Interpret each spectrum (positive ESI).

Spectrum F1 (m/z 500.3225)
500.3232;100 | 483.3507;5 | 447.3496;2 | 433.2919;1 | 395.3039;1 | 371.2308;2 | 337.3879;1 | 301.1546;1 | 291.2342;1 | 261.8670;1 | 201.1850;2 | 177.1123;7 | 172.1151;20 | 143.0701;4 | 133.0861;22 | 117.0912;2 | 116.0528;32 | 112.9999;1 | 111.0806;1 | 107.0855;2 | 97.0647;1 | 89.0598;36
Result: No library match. No confident formula. Low-mass fragments fit 143.0701 C7H11O3+, 133.0861 C6H13O3+, 89.0598 C4H9O2+. Commonly read as 133.0861 (polyethylene glycol unit), 89.0598 (polyethylene glycol unit), though other structures fit. Eluted at 9.6 min.

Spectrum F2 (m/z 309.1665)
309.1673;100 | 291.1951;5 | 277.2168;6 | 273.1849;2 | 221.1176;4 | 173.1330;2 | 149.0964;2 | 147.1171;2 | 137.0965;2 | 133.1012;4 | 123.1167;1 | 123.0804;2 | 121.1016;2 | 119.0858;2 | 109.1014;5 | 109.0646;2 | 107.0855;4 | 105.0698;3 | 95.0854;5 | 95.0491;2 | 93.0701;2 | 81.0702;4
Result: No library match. No confident formula. Low-mass fragments fit 109.1014 C8H13+, 95.0854 C7H11+, 81.0702 C6H9+. Eluted at 9.6 min.

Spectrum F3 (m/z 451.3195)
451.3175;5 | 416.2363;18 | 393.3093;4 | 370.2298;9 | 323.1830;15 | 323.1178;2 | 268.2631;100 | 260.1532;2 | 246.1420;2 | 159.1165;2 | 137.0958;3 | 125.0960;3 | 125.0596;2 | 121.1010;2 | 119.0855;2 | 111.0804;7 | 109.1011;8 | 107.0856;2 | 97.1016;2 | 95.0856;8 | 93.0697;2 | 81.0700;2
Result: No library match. No confident formula. Low-mass fragments fit 111.0804 C7H11O+, 109.1011 C8H13+, 95.0856 C7H11+. Eluted at 9.6 min.

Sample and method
Source given for the study: environmental samples
Instrument: Q Exactive
Sample metadata: material: coral reef seawater dissolved organic matter; extract: PPL solid phase extraction; setting: coral reef
Study: Coral Reef DOM - HRAMP
